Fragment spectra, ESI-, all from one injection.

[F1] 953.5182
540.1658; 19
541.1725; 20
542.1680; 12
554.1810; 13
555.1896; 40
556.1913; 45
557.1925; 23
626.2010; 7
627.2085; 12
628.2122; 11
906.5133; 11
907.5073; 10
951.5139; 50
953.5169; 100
Losses from the precursor: CH2O2 to 907.5073. RT = 4.7 min Energy setting: 20.

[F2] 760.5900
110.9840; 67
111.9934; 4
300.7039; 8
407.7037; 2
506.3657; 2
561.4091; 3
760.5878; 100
Best ion formula, uncertain: C42H83NO8P-. A better scan would help confirm this. Estimated probability 0.85. RT = 4.6 min Energy setting: 20.
Fragment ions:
110.9840 CH4O4P-
760.5878 precursor

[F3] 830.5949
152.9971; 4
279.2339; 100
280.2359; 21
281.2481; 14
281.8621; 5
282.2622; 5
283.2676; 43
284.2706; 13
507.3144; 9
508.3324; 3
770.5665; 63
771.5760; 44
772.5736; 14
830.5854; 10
Ion C45H85NO10P-, likely [M+HCOO]- of C44H84NO8P; structure open. Estimated probability 0.87. RT = 4.7 min Energy setting: 20.
Fragment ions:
279.2339 C18H31O2-
281.2481 C18H33O2-
770.5665 C43H81NO8P- (C2H4O2 lost)
830.5854 precursor

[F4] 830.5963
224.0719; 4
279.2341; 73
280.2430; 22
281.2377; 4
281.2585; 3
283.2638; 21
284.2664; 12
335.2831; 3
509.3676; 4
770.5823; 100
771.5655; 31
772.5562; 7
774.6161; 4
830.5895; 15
A weak lead: PC 36:2, C44H84NO8P, [M+HCOO]-. A better scan would help confirm this. Estimated probability 0.52. RT = 4.7 min Energy setting: 20.
Fragment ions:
279.2341 C18H31O2-
283.2638 C18H35O2-
830.5895 precursor

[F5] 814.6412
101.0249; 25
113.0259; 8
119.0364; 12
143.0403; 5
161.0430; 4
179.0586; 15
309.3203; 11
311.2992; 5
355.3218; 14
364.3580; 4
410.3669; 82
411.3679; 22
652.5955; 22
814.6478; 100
A weak lead: HexCer 40:1;O4, C46H89NO10, [M-H]-. Estimated probability 0.65. RT = 4.9 min Energy setting: 20.
Fragment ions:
101.0249 C4H5O3-
355.3218 C22H43O3-
364.3580 C24H46NO-
410.3669 C25H48NO3-
814.6478 precursor

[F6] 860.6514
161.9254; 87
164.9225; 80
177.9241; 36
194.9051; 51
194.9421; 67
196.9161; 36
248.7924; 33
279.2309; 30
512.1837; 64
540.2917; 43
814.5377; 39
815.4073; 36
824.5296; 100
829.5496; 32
Ion formula C47H90NO12-; adduct and structure open. Another ion of the same compound would help confirm this. Some main peaks are unassigned, so the spectrum may be mixed. RT = 4.9 min Energy setting: 20.

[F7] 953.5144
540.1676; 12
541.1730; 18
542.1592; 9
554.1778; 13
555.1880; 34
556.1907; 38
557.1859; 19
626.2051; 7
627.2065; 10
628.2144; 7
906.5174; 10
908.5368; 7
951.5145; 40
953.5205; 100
No confident match or formula. RT = 4.8 min Energy setting: 20.

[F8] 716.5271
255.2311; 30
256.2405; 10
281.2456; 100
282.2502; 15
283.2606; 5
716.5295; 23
Ion formula C39H75NO8P-; adduct and structure open. A better scan would help confirm this. Some main peaks are unassigned, so the spectrum may be mixed. RT = 4.5 min Energy setting: 20.

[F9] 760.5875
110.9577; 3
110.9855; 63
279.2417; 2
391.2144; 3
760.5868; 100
Best ion formula, uncertain: C42H83NO8P-. Estimated probability 0.68. RT = 4.6 min Energy setting: 20.
Fragment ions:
110.9855 CH4O4P-
760.5868 precursor

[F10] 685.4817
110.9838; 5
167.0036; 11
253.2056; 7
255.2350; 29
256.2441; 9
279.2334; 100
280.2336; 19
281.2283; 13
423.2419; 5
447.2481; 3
Ion C38H70O8P-, likely [M-H]- of C38H71O8P; structure open. A better scan would help confirm this. Estimated probability 0.92. RT = 4.1 min Energy setting: 20.
Fragment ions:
110.9838 CH4O4P-
279.2334 C18H31O2-
281.2283 C21H29-

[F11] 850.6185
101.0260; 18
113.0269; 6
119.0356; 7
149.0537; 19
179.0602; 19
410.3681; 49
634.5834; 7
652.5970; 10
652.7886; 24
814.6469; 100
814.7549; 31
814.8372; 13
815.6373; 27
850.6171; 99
A weak lead: HexCer 40:1;O4, C46H89NO10, [M+Cl]-. This spectrum alone may not be enough to confirm it. Estimated probability 0.56. RT = 4.9 min Energy setting: 20.
Fragment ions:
119.0356 C4H7O4-
814.6469 C46H88NO10- (HCl lost)
850.6171 precursor

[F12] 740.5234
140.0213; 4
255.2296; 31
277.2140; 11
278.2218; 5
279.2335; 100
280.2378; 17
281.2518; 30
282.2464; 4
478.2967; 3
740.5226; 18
Ion C41H75NO8P-, likely [M-H]- of C41H76NO8P; structure open. Class: Glycerophospholipids. A better scan would help confirm this. Estimated probability 0.93. RT = 4.3 min Energy setting: 20.
Fragment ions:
279.2335 C18H31O2-
740.5226 precursor

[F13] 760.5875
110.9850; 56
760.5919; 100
Best ion formula, uncertain: C42H83NO8P-. Estimated probability 0.87. RT = 4.6 min Energy setting: 20.
Fragment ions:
110.9850 CH4O4P-
760.5919 precursor

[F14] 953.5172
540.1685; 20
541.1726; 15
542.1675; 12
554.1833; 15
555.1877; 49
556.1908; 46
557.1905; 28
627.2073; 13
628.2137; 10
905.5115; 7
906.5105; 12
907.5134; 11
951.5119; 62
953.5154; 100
Losses from the precursor: CH2O2 to 907.5134, CH4S to 905.5115. RT = 4.8 min Energy setting: 20.

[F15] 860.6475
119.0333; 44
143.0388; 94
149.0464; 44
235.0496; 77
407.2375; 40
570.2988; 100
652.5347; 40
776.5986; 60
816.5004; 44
Best ion formula, uncertain: C47H90NO12-. RT = 4.9 min Energy setting: 20.

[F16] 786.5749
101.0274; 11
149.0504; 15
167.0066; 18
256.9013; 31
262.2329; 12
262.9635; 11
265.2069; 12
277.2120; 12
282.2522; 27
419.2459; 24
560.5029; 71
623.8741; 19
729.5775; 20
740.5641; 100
Best ion formula, uncertain: C43H80NO11-. A better scan would help confirm this. Estimated probability 0.77. RT = 4.1 min Energy setting: 20.
Fragment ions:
560.5029 C36H66NO3-
740.5641 C42H78NO9- (CH2O2 lost)

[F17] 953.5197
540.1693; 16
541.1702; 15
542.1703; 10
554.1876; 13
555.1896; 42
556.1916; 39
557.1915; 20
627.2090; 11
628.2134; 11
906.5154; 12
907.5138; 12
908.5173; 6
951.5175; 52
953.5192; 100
Losses from the precursor: CH2O2 to 907.5138. RT = 4.5 min Energy setting: 20.

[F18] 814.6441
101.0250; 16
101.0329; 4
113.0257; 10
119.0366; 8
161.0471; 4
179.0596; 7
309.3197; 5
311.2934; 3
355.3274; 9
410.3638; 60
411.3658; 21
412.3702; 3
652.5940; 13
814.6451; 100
A weak lead: HexCer 40:1;O4, C46H89NO10, [M-H]-. Estimated probability 0.64. RT = 4.8 min Energy setting: 20.
Fragment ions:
101.0250 C4H5O3-
311.2934 C20H39O2-
410.3638 C25H48NO3-
814.6451 precursor

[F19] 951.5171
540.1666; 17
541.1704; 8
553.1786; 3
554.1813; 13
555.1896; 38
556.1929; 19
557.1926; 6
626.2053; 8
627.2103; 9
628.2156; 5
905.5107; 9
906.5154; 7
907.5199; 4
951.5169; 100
Losses from the precursor: CO2 to 907.5199, CH2O2 to 905.5107. RT = 4.5 min Energy setting: 20.

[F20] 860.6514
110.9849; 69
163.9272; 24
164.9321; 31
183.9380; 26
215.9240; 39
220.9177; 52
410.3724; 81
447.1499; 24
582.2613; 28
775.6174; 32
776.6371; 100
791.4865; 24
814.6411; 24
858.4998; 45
Ion formula C47H90NO12-; adduct and structure open. A better scan would help confirm this. Some main peaks are unassigned, so the spectrum may be mixed. RT = 4.9 min Energy setting: 20.

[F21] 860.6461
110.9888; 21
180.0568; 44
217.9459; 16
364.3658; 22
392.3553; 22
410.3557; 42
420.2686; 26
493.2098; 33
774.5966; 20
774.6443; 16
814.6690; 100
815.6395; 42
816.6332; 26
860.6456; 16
Ion formula C47H90NO12-; adduct and structure open. A better scan would help confirm this. RT = 4.8 min Energy setting: 20.

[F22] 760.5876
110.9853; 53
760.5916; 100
Best ion formula, uncertain: C42H83NO8P-. Estimated probability 0.64. RT = 4.6 min Energy setting: 20.
Fragment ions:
110.9853 CH4O4P-
760.5916 precursor

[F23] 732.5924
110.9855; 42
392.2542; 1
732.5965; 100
Ranked ion formulas (unconfirmed): C41H83NO7P- (75% of fragment height). RT = 4.7 min Energy setting: 20.

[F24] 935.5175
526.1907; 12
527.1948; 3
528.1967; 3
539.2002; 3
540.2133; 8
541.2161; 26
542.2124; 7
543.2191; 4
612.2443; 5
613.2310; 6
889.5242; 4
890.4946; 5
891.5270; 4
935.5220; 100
Losses from the precursor: CO2 to 891.5270, CH3NO to 890.4946. RT = 4.9 min Energy setting: 20.

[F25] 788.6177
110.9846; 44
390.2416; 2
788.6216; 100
Best ion formula, uncertain: C44H87NO8P-. Estimated probability 0.66. RT = 5.0 min Energy setting: 20.
Fragment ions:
110.9846 CH4O4P-
788.6216 precursor

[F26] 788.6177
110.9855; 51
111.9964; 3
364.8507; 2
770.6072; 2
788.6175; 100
Best ion formula, uncertain: C44H87NO8P-. Estimated probability 0.71. RT = 5.0 min Energy setting: 20.
Fragment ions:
110.9855 CH4O4P-
788.6175 precursor

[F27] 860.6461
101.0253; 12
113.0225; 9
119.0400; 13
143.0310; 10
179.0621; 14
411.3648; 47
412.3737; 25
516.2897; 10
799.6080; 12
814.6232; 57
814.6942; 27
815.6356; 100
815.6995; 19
Ion formula C47H90NO12-; adduct and structure open. A better scan would help confirm this. Some main peaks are unassigned, so the spectrum may be mixed. RT = 4.8 min Energy setting: 20.

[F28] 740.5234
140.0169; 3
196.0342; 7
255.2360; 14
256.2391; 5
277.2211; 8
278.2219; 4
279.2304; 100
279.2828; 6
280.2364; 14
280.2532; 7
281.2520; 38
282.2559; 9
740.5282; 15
Ion C41H75NO8P-, likely [M-H]- of C41H76NO8P; structure open. Class: Glycerophospholipids. A better scan would help confirm this. Estimated probability 0.93. RT = 4.3 min Energy setting: 20.
Fragment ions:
279.2304 C18H31O2-
740.5282 precursor

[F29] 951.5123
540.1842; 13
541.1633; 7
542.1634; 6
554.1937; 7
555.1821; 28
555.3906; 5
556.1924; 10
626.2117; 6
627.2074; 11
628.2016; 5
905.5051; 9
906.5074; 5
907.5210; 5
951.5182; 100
Losses from the precursor: CO2 to 907.5210, CH2O2 to 905.5051. RT = 4.9 min Energy setting: 20.

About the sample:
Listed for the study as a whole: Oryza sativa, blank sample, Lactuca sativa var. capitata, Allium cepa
MS platform: Waters Xevo G2 Q-Tof
Sample metadata: tissue: leaf, stem; organism: Corchorus olitorius; growth med: soil (promix and vermiculite)
Study: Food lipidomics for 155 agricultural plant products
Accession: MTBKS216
